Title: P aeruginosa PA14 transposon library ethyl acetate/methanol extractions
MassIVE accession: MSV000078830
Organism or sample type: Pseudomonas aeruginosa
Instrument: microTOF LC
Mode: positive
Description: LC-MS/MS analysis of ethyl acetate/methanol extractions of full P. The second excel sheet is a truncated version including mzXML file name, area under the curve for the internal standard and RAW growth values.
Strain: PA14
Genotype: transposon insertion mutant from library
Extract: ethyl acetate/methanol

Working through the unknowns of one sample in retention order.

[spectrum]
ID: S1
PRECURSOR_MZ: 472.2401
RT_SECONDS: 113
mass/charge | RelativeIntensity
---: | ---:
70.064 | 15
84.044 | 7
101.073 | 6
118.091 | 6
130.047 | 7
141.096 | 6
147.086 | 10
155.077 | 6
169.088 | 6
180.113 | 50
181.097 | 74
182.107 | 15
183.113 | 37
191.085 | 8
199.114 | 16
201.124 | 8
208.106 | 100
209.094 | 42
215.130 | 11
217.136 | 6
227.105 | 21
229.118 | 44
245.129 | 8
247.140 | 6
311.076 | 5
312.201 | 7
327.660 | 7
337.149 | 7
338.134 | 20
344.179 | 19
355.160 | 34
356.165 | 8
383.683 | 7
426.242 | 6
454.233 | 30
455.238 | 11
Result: Best ion formula, uncertain: C20H34N5O8+. A better scan would help confirm this.

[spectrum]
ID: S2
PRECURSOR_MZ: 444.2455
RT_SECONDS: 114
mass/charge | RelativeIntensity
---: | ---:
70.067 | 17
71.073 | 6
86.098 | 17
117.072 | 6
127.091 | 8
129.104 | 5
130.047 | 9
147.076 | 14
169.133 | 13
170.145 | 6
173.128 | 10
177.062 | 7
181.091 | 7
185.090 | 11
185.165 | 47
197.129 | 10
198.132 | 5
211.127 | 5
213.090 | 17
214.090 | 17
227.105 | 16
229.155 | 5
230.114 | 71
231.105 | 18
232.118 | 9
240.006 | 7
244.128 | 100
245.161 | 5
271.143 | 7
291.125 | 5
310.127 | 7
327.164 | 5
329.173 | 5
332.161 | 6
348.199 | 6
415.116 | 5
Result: Likely formula C19H33N5O7 ([M+H]+, ion C19H34N5O7+). A better scan would help confirm this.
Possible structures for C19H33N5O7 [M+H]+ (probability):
- CC(C)C(NC(=O)C1CCCN1C(=O)C(NC(=O)C(N)CCC(N)=O)C(C)O)C(=O)O (in silico) 0.11
- other 0.89

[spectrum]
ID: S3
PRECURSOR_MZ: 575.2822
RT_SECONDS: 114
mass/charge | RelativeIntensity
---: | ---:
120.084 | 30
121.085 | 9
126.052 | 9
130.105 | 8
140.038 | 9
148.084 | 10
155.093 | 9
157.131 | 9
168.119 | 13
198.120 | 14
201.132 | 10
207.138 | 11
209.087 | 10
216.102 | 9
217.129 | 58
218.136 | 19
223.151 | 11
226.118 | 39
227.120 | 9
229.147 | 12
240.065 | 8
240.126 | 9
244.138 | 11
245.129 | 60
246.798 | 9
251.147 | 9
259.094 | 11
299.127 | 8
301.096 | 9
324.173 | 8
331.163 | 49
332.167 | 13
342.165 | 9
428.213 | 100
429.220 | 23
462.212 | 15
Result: Losses from the precursor: C6H10O4 to 429.220. Main product ions: 245.129 C14H17N2O2+, 217.129 C8H17N4O3+. Best ion formula, uncertain: C27H39N6O8+.
Possible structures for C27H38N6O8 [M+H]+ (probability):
- NC(=O)CCC(NC(=O)C1CCCN1C(=O)C1CCCN1C(=O)C(N)Cc1ccccc1)C(=O)NC(CO)C(=O)O 0.31
- other 0.69

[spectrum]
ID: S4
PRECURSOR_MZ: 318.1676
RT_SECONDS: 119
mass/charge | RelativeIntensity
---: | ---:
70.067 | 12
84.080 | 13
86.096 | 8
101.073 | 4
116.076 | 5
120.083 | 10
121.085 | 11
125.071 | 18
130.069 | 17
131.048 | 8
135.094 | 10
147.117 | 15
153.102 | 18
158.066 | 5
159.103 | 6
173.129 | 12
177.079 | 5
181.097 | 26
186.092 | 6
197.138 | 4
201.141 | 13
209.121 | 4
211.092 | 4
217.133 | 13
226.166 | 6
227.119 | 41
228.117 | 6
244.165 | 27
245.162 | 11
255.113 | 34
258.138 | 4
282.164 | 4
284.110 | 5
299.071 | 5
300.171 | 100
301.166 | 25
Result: Losses from the precursor: C2H2O3 to 244.165. Best ion formula, uncertain: C18H24NO4+. A better scan would help confirm this. Some main peaks are unassigned, so the spectrum may be mixed.

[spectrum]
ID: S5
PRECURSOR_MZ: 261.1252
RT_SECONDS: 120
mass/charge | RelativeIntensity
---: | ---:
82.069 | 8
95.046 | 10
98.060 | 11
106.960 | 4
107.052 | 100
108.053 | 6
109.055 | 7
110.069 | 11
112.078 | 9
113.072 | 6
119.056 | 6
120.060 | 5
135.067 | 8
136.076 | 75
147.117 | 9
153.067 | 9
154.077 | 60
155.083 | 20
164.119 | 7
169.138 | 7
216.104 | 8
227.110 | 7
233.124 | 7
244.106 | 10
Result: Fragment formulas: 155.083 C7H11N2O2+, 153.067 C7H9N2O2+, 136.076 C8H10NO+, 98.060 C5H8NO+. Likely cyclo(tyrosyl-prolyl), O=C1NC(Cc2ccc(O)cc2)C(=O)N2CCCC12 or a close isomer (C14H16N2O3, [M+H]+). Class: Carboxylic acids and derivatives.
Possible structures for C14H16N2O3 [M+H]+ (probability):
- cyclo(tyrosyl-prolyl), O=C1NC(Cc2ccc(O)cc2)C(=O)N2CCCC12 0.87
- other 0.13

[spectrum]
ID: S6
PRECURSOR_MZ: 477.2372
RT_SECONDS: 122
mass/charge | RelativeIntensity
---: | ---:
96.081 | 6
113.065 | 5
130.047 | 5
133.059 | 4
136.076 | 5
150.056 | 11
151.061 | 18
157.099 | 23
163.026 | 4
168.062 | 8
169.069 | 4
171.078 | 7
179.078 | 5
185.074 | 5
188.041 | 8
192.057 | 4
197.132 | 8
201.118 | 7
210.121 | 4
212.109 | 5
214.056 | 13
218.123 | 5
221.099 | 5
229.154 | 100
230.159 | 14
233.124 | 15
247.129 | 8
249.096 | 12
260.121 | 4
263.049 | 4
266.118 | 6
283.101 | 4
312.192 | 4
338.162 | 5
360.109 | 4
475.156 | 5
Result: Likely formula C20H36N4O7S ([M+H]+, ion C20H37N4O7S+). A better scan would help confirm this.
Possible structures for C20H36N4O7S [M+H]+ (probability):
- CCC(C)C(NC(=O)C1CCCN1C(=O)C(CCS(C)=O)NC(=O)C(N)C(C)O)C(=O)O (in silico) 0.07
- CC(C)CC(NC(=O)C1CCCN1C(=O)C(CCS(C)=O)NC(=O)C(N)C(C)O)C(=O)O (in silico) 0.03
- other 0.90

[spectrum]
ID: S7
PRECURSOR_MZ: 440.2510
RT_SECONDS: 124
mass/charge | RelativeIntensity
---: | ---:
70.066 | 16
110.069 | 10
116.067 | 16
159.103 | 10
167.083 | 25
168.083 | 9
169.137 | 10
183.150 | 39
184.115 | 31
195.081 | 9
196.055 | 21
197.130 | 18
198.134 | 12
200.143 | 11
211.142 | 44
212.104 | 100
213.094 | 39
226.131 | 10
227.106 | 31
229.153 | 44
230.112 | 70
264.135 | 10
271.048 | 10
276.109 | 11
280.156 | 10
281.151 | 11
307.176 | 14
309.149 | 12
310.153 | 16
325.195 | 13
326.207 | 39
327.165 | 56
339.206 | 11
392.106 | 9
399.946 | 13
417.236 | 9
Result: Likely formula C20H33N5O6 ([M+H]+, ion C20H34N5O6+). A better scan would help confirm this.
Possible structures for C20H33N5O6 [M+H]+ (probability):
- CCC(C)C(N)C(=O)N1CCCC1C(=O)NC(CC(N)=O)C(=O)N1CCCC1C(=O)O (in silico) 0.05
- CC(C)CC(N)C(=O)N1CCCC1C(=O)NC(CC(N)=O)C(=O)N1CCCC1C(=O)O (in silico) 0.05
- other 0.90

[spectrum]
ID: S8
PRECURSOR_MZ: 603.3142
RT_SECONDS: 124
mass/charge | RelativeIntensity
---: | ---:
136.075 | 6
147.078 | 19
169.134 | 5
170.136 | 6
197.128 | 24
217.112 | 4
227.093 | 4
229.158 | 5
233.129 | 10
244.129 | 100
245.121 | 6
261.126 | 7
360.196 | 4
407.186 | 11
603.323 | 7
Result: Main product ions: 244.129 C10H18N3O4+, 233.129 C13H17N2O2+, 197.128 C10H17N2O2+. Likely CC(C)C(N)C(=O)N1CCCC1C(=O)NC(Cc1ccc(O)cc1)C(=O)N1CCCC1C(=O)NC(CCC(N)=O)C(=O)O or a close isomer (C29H42N6O8, [M+H]+). Class: Polypeptides.
Possible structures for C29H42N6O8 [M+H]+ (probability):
- CC(C)C(N)C(=O)N1CCCC1C(=O)NC(Cc1ccc(O)cc1)C(=O)N1CCCC1C(=O)NC(CCC(N)=O)C(=O)O 0.72
- other 0.28

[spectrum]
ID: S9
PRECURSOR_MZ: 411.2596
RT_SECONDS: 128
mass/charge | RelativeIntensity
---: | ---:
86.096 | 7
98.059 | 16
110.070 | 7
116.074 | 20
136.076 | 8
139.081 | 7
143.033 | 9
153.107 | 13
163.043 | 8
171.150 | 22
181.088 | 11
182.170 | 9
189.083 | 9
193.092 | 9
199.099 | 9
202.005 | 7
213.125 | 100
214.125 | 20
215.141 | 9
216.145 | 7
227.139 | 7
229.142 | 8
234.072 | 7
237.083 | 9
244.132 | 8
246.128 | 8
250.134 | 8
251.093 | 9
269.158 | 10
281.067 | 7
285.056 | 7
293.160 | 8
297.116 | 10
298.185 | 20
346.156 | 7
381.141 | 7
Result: Tentatively CC(C)C(N)C(=O)NC(C(=O)N1CCCC1C(=O)N1CCCC1C(=O)O)C(C)C or a related isomer (C20H34N4O5, [M+H]+). A better scan would help confirm this.
Possible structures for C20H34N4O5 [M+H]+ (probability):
- CC(C)C(N)C(=O)NC(C(=O)N1CCCC1C(=O)N1CCCC1C(=O)O)C(C)C 0.62
- other 0.38

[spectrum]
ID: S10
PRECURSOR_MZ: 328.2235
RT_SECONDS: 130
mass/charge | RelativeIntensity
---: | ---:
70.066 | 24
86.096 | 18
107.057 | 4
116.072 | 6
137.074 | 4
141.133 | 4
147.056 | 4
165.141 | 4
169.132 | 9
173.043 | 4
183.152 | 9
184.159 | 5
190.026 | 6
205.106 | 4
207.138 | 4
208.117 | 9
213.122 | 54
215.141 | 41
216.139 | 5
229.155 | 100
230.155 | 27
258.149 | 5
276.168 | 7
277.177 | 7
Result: Fragment formulas: 229.155 C11H21N2O3+, 213.122 C10H17N2O3+, 86.096 C5H12N+, 70.066 C4H8N+. Likely formula C16H29N3O4 ([M+H]+, ion C16H30N3O4+).
Possible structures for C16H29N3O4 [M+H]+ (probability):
- Diprotin B, CC(C)CC(NC(=O)C1CCCN1C(=O)C(N)C(C)C)C(=O)O 0.21
- CCC(C)C(NC(=O)C1CCCN1C(=O)C(N)C(C)C)C(=O)O 0.15
- Ile-Pro-Val, CCC(C)C(N)C(=O)N1CCCC1C(=O)NC(C(=O)O)C(C)C 0.10
- other 0.54

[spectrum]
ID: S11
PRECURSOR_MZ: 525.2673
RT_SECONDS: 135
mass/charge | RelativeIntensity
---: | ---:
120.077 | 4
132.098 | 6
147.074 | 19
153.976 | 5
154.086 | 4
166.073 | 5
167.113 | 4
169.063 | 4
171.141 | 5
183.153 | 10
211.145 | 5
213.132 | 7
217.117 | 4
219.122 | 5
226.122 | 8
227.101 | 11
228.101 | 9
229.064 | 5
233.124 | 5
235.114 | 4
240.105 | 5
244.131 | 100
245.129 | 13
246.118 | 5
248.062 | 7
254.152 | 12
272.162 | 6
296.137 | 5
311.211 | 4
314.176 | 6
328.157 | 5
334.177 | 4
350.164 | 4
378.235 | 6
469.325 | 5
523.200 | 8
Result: Likely formula C23H36N6O8 ([M+H]+, ion C23H37N6O8+). Class: Polypeptides. A better scan would help confirm this.

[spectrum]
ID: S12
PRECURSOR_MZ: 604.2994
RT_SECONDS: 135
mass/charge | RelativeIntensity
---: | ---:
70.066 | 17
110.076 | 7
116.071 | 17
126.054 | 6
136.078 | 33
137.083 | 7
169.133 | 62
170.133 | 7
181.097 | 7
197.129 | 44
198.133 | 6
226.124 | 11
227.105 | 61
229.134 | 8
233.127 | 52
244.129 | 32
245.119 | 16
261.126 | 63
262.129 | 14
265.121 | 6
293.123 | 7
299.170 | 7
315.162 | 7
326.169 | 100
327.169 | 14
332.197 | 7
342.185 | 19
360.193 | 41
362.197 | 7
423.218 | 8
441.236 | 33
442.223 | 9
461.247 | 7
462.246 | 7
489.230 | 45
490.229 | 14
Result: Likely formula C29H41N5O9 ([M+H]+, ion C29H42N5O9+). Class: Polypeptides. A better scan would help confirm this.
Possible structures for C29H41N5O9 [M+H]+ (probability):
- beta-casochemotide-1, CC(C)C(NC(=O)C1CCCN1C(=O)C(N)Cc1ccc(O)cc1)C(=O)NC(CCC(=O)O)C(=O)N1CCCC1C(=O)O 0.37
- other 0.63

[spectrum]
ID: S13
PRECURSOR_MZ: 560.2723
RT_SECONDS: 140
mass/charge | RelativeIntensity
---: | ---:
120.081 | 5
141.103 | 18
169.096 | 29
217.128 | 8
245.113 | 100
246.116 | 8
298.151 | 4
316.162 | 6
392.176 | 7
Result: Fragment formulas: 392.176 C14H26N5O8+, 245.113 C10H17N2O5+, 217.128 C8H17N4O3+, 169.096 C8H13N2O2+, 141.103 C7H13N2O+, 120.081 C8H10N+. Likely CC(N)C(=O)N1CCCC1C(=O)NC(Cc1ccccc1)C(=O)N1CCCC1C(=O)NC(CCC(=O)O)C(=O)O or a close isomer (C27H37N5O8, [M+H]+). Class: Polypeptides.
Possible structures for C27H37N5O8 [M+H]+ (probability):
- CC(N)C(=O)N1CCCC1C(=O)NC(Cc1ccccc1)C(=O)N1CCCC1C(=O)NC(CCC(=O)O)C(=O)O 0.78
- other 0.22

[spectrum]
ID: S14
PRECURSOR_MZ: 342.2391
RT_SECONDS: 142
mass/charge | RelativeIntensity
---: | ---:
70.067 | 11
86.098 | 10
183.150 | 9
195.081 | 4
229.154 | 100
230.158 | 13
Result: Main product ions: 229.154 C11H21N2O3+, 86.098 C5H12N+. Likely diprotin A, CCC(C)C(N)C(=O)N1CCCC1C(=O)NC(C(=O)O)C(C)CC or a close isomer (C17H31N3O4, [M+H]+).
Possible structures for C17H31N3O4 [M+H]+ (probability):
- diprotin A, CCC(C)C(N)C(=O)N1CCCC1C(=O)NC(C(=O)O)C(C)CC 0.17
- other 0.83

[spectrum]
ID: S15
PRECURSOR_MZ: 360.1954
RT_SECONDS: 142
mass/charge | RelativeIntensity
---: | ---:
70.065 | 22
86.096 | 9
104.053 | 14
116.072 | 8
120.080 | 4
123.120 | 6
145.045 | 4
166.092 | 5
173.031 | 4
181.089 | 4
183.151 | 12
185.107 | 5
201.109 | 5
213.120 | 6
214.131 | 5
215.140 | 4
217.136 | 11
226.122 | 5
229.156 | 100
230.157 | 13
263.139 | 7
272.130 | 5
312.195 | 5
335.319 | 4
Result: Assigned ions: 229.156 C11H21N2O3+, 104.053 C4H10NS+, 70.065 C4H8N+. Best ion formula, uncertain: C16H30N3O4S+.
Possible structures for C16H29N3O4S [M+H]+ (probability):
- Met-Pro-Ile, CCC(C)C(NC(=O)C1CCCN1C(=O)C(N)CCSC)C(=O)O 0.33
- Met-Ile-Pro, CCC(C)C(NC(=O)C(N)CCSC)C(=O)N1CCCC1C(=O)O 0.07
- Met-Pro-Leu, CSCCC(N)C(=O)N1CCCC1C(=O)NC(CC(C)C)C(=O)O 0.05
- other 0.55

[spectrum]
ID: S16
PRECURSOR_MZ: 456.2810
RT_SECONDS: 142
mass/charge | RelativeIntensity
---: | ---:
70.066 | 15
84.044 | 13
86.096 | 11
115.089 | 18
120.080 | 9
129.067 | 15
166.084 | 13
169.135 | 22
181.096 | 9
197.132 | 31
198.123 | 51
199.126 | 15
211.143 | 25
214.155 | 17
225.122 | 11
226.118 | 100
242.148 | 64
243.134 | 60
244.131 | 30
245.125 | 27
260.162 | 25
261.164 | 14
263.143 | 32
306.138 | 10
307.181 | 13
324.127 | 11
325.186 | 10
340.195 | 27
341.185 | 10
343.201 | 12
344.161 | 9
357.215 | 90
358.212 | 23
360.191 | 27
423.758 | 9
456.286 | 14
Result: Assigned ions: 357.215 C16H29N4O5+, 243.134 C11H19N2O4+, 226.118 C10H16N3O3+. Likely formula C21H37N5O6 ([M+H]+, ion C21H38N5O6+).
Possible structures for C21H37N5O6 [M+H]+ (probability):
- CC(C)CC(NC(=O)C(CCC(N)=O)NC(=O)C1CCCN1C(=O)C(N)C(C)C)C(=O)O (in silico) 0.07
- CCC(C)C(NC(=O)C(CCC(N)=O)NC(=O)C1CCCN1C(=O)C(N)C(C)C)C(=O)O (in silico) 0.04
- other 0.89
